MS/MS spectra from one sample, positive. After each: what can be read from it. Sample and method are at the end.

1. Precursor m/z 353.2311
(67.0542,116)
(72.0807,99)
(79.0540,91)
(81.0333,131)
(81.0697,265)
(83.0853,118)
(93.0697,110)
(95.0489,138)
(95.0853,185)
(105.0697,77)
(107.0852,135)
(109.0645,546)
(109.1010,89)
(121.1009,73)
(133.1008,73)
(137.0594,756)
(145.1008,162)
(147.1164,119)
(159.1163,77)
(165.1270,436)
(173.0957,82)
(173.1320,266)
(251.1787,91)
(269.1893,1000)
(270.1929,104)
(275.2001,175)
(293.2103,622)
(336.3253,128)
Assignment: Ion C20H33O5+, likely [M+H]+ of C20H32O5; structure open. tR 399 s.
Annotated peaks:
- 67.0542: C5H7+
- 79.0540: C6H7+
- 81.0333: C5H5O+
- 81.0697: C6H9+
- 83.0853: C6H11+
- 93.0697: C7H9+
- 95.0489: C6H7O+
- 95.0853: C7H11+
- 105.0697: C8H9+
- 107.0852: C8H11+
- 109.0645: C7H9O+
- 109.1010: C8H13+
- 137.0594: C8H9O2+
- 145.1008: C11H13+
- 147.1164: C11H15+
- 159.1163: C12H15+
- 165.1270: C11H17O+
- 173.0957: C12H13O+
- 173.1320: C13H17+
- 251.1787: C19H23+
- 269.1893: C19H25O+ (CH8O4 lost)
- 275.2001: C18H27O2+ (C2H6O3 lost)
- 293.2103: C18H29O3+ (C2H4O2 lost)

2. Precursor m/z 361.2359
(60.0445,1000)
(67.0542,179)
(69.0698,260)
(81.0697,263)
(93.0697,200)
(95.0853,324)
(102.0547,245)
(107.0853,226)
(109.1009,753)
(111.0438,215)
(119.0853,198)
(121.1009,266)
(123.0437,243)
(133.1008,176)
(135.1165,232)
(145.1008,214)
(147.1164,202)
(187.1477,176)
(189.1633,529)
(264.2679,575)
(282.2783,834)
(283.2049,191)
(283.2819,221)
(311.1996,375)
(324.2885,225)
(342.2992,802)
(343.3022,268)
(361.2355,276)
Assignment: Ion C22H33O4+, likely [M+H]+ of C22H32O4; structure open. tR 394 s.
Annotated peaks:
- 67.0542: C5H7+
- 69.0698: C5H9+
- 81.0697: C6H9+
- 93.0697: C7H9+
- 95.0853: C7H11+
- 107.0853: C8H11+
- 109.1009: C8H13+
- 111.0438: C6H7O2+
- 119.0853: C9H11+
- 123.0437: C7H7O2+
- 135.1165: C10H15+
- 145.1008: C11H13+
- 147.1164: C11H15+
- 187.1477: C14H19+
- 189.1633: C14H21+
- 283.2049: C20H27O+ (C2H6O3 lost)
- 311.1996: C21H27O2+ (CH6O2 lost)
- 361.2355: C22H33O4+ precursor
Possible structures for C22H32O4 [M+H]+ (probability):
- 0.18 Guignardone Y, COC1CC(O)C2=C(CC3C(C(C)=CCC=C(C)C)CCC3(C)O2)C1=O
- 0.82 none of these

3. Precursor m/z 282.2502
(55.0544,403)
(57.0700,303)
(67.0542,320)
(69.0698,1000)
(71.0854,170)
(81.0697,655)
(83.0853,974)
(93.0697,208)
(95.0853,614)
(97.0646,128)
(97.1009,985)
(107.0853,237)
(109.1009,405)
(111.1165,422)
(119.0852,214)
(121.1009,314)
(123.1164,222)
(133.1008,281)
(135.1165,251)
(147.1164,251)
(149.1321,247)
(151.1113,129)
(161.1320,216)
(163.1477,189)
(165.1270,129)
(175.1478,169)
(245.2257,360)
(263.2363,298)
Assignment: Ion formula C18H33O2+; adduct and structure open. The selected precursor is its M+1 isotope peak. tR 398 s.

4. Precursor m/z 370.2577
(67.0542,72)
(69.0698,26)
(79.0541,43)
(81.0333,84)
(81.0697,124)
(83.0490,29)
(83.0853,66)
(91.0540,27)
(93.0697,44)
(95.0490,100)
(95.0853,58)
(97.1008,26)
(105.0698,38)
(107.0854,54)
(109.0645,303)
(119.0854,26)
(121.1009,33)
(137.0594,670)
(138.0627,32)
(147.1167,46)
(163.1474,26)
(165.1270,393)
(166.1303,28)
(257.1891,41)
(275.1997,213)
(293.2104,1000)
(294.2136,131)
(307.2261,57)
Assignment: Ion C20H36NO5+, likely [M+NH4]+ of C20H32O5; structure open. tR 391 s.
Annotated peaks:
- 67.0542: C5H7+
- 79.0541: C6H7+
- 81.0333: C5H5O+
- 81.0697: C6H9+
- 83.0853: C6H11+
- 93.0697: C7H9+
- 95.0490: C6H7O+
- 95.0853: C7H11+
- 107.0854: C8H11+
- 109.0645: C7H9O+
- 137.0594: C8H9O2+
- 147.1167: C11H15+
- 165.1270: C11H17O+
- 257.1891: C18H25O+
- 275.1997: C18H27O2+ (C2H9NO3 lost)
- 293.2104: C18H29O3+ (C2H7NO2 lost)
- 307.2261: C19H31O3+ (CH5NO2 lost)

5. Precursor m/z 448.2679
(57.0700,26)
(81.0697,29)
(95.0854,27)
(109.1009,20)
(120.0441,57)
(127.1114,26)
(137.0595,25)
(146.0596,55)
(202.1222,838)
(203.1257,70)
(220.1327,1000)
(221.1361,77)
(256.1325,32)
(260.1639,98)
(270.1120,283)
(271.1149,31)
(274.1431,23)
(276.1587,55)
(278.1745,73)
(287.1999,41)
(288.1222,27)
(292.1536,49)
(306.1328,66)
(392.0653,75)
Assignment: Ion formula probably C25H38NO6+. A better scan would help confirm this. tR 392 s.
Annotated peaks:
- 120.0441: C7H6NO+
- 146.0596: C9H8NO+
- 202.1222: C13H16NO+
- 220.1327: C13H18NO2+
- 260.1639: C16H22NO2+
- 276.1587: C16H22NO3+
- 278.1745: C16H24NO3+
- 287.1999: C19H27O2+
- 292.1536: C16H22NO4+
- 306.1328: C16H20NO5+

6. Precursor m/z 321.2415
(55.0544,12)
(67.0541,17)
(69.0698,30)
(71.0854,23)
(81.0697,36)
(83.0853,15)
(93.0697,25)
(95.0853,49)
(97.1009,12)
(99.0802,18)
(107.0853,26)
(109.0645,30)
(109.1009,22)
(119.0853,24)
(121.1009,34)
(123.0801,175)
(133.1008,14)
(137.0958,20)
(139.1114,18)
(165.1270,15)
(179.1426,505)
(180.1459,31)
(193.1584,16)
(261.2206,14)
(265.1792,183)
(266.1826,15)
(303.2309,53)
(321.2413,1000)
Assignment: Tentatively the lipid FA 20:4;O (C20H32O3, [M+H]+). tR 395 s.
Annotated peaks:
- 69.0698: C5H9+
- 71.0854: C5H11+
- 81.0697: C6H9+
- 93.0697: C7H9+
- 95.0853: C7H11+
- 107.0853: C8H11+
- 109.0645: C7H9O+
- 109.1009: C8H13+
- 119.0853: C9H11+
- 123.0801: C8H11O+
- 179.1426: C12H19O+
- 265.1792: C16H25O3+ (C4H8 lost)
- 303.2309: C20H31O2+ (H2O lost)
- 321.2413: C20H33O3+ precursor

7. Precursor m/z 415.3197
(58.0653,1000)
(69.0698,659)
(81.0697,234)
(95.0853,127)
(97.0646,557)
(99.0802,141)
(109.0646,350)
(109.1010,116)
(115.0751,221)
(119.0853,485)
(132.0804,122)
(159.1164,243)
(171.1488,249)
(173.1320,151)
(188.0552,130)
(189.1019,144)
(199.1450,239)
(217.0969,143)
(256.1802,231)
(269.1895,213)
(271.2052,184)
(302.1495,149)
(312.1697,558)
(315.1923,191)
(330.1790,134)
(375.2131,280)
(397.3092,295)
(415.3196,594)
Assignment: Ion formula C27H43O3+; adduct and structure open. Likely class: Steroids and steroid derivatives. tR 390 s.
Annotated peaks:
- 69.0698: C5H9+
- 81.0697: C6H9+
- 95.0853: C7H11+
- 97.0646: C6H9O+
- 99.0802: C6H11O+
- 109.0646: C7H9O+
- 109.1010: C8H13+
- 115.0751: C6H11O2+
- 119.0853: C9H11+
- 159.1164: C12H15+
- 173.1320: C13H17+
- 269.1895: C19H25O+
- 271.2052: C19H27O+
- 397.3092: C27H41O2+ (H2O lost)
- 415.3196: C27H43O3+ precursor

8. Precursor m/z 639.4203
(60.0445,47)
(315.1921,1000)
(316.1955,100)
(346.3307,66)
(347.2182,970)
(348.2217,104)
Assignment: Ion C37H60NaO7+, likely [M+Na]+ of C37H60O7; structure open. tR 397 s.
Annotated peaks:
- 315.1921: C18H28NaO3+
- 347.2182: C19H32NaO4+

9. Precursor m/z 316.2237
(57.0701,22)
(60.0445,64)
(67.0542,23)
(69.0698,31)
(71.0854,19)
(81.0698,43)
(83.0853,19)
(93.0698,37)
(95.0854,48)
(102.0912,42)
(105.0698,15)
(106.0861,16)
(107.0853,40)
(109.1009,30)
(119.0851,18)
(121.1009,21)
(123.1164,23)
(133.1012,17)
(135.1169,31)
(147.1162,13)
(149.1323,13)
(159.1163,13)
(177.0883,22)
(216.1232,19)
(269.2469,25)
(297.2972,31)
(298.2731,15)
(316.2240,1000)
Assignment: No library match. No confident formula. Small ions: 149.1323 C11H17+, 147.1162 C11H15+, 135.1169 C10H15+, 123.1164 C9H15+, 119.0851 C9H11+, 109.1009 C8H13+, 107.0853 C8H11+, 106.0861 C4H12NO2+, 105.0698 C8H9+, 102.0912 C5H12NO+, 95.0854 C7H11+, 93.0698 C7H9+, 83.0853 C6H11+, 81.0698 C6H9+, 71.0854 C5H11+, 69.0698 C5H9+, 67.0542 C5H7+, 60.0445 C2H6NO+, 57.0701 C4H9+. tR 390 s.

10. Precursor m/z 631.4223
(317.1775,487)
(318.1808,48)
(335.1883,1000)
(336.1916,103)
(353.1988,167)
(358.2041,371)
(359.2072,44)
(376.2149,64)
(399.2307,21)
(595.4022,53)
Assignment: Ion formula probably C33H60NO10+. The selected precursor is its M+1 isotope peak. tR 393 s.

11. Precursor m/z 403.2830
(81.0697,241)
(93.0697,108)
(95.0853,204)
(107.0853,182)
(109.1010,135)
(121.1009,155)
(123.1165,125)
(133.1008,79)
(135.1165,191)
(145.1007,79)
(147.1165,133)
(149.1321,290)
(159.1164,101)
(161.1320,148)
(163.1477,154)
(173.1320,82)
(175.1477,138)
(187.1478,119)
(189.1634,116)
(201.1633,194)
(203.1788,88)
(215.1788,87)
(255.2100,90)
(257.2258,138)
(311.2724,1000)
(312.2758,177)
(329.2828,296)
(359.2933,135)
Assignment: Ion C25H39O4+, likely [M+H]+ of C25H38O4; structure open. Likely class: Steroids and steroid derivatives. tR 390 s.
Annotated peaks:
- 81.0697: C6H9+
- 93.0697: C7H9+
- 95.0853: C7H11+
- 107.0853: C8H11+
- 109.1010: C8H13+
- 123.1165: C9H15+
- 135.1165: C10H15+
- 145.1007: C11H13+
- 147.1165: C11H15+
- 149.1321: C11H17+
- 159.1164: C12H15+
- 161.1320: C12H17+
- 163.1477: C12H19+
- 173.1320: C13H17+
- 175.1477: C13H19+
- 187.1478: C14H19+
- 189.1634: C14H21+
- 201.1633: C15H21+
- 203.1788: C15H23+
- 215.1788: C16H23+
- 255.2100: C19H27+
- 257.2258: C19H29+
- 311.2724: C23H35+ (C2H4O4 lost)
- 329.2828: C23H37O+ (C2H2O3 lost)
- 359.2933: C24H39O2+ (CO2 lost)

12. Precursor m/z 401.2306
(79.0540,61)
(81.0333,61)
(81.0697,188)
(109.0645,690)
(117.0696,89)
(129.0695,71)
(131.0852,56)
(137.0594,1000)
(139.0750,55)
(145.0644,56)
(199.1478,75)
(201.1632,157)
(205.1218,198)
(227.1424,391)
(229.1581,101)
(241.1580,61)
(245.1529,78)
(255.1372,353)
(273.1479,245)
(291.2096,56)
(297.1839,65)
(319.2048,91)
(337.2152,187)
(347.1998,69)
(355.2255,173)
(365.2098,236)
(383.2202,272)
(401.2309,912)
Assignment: Ion formula probably C24H33O5+. A better scan would help confirm this. tR 400 s.
Annotated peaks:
- 79.0540: C6H7+
- 81.0333: C5H5O+
- 81.0697: C6H9+
- 109.0645: C7H9O+
- 117.0696: C9H9+
- 129.0695: C10H9+
- 131.0852: C10H11+
- 137.0594: C8H9O2+
- 139.0750: C8H11O2+
- 145.0644: C10H9O+
- 199.1478: C15H19+
- 201.1632: C15H21+
- 205.1218: C13H17O2+
- 227.1424: C16H19O+
- 229.1581: C16H21O+
- 241.1580: C17H21O+
- 245.1529: C16H21O2+
- 255.1372: C17H19O2+
- 273.1479: C17H21O3+
- 291.2096: C22H27+
- 297.1839: C20H25O2+
- 319.2048: C23H27O+ (CH6O4 lost)
- 337.2152: C23H29O2+ (CH2O2 + H2O lost)
- 347.1998: C24H27O2+ (3 H2O lost)
- 355.2255: C23H31O3+ (CH2O2 lost)
- 365.2098: C24H29O3+ (2 H2O lost)
- 383.2202: C24H31O4+ (H2O lost)
- 401.2309: C24H33O5+ precursor

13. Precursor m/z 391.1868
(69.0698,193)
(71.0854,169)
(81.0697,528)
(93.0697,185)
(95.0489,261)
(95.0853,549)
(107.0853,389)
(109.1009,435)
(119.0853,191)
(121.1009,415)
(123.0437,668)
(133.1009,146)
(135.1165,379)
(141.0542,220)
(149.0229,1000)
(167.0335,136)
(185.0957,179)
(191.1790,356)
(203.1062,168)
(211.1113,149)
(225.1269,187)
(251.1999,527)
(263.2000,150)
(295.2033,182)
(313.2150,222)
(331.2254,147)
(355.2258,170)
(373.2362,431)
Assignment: Ion formula probably C23H28NaO4+. This ion alone may not settle the call. tR 394 s.
Annotated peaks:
- 69.0698: C5H9+
- 71.0854: C5H11+
- 81.0697: C6H9+
- 93.0697: C7H9+
- 95.0489: C6H7O+
- 95.0853: C7H11+
- 107.0853: C8H11+
- 109.1009: C8H13+
- 119.0853: C9H11+
- 123.0437: C7H7O2+
- 135.1165: C10H15+
- 141.0542: C7H9O3+
- 149.0229: C8H5O3+
- 167.0335: C8H7O4+
- 185.0957: C13H13O+
- 191.1790: C14H23+
- 203.1062: C13H15O2+
- 211.1113: C15H15O+
- 225.1269: C16H17O+

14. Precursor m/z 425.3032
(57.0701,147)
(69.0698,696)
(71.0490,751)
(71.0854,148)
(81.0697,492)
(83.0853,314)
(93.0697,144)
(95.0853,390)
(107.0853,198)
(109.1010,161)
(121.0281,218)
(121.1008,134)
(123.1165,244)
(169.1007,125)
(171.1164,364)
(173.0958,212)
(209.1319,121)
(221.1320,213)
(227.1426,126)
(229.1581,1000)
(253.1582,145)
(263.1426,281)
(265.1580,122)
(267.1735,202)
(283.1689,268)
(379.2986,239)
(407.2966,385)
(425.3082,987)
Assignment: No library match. Candidate ion formulas, none certain: C28H41O3+ (score 0.81, explains 90%). If C28H41O3+: main product ions: 379.2986 C27H39O+, 283.1689 C19H23O2+, 267.1735 C19H23O+, 265.1580 C19H21O+, 253.1582 C18H21O+, 229.1581 C16H21O+, 227.1426 C16H19O+, 221.1320 C17H17+, 209.1319 C16H17+, 173.0958 C12H13O+, 171.1164 C13H15+, 169.1007 C13H13+, 123.1165 C9H15+, 121.0281 C7H5O2+, 109.1010 C8H13+, 107.0853 C8H11+, 95.0853 C7H11+, 93.0697 C7H9+, 83.0853 C6H11+, 81.0697 C6H9+, 71.0854 C5H11+, 71.0490 C4H7O+, 69.0698 C5H9+, 57.0701 C4H9+. Neutral losses: CH2O2 to 379.2986. tR 398 s.

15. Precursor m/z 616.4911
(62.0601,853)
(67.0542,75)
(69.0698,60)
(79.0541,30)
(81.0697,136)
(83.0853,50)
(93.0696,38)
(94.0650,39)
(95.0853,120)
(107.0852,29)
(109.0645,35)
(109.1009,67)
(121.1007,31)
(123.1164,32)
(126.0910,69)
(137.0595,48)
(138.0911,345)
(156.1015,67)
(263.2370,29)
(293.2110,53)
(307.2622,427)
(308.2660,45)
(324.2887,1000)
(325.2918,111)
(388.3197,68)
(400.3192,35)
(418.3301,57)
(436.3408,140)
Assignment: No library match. Candidate ion formulas, none certain: C38H66NO5+ (score 0.87, explains 93%). If C38H66NO5+: fragment formulas: 436.3408 C26H46NO4+, 418.3301 C26H44NO3+, 388.3197 C25H42NO2+, 324.2887 C20H38NO2+, 307.2622 C20H35O2+, 293.2110 C18H29O3+, 156.1015 C8H14NO2+, 137.0595 C8H9O2+, 109.1009 C8H13+, 95.0853 C7H11+, 83.0853 C6H11+, 81.0697 C6H9+, 69.0698 C5H9+, 67.0542 C5H7+. tR 398 s.

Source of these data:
Sample origin: Alternaria
Acquired on: Q Exactive
Preparation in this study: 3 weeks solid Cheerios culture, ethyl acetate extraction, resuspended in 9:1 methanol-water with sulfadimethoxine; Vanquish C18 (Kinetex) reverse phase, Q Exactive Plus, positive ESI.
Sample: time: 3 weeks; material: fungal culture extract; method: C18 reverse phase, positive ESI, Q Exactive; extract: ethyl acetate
Data set: Chemical and Genetic Fungal Diversity
Accession: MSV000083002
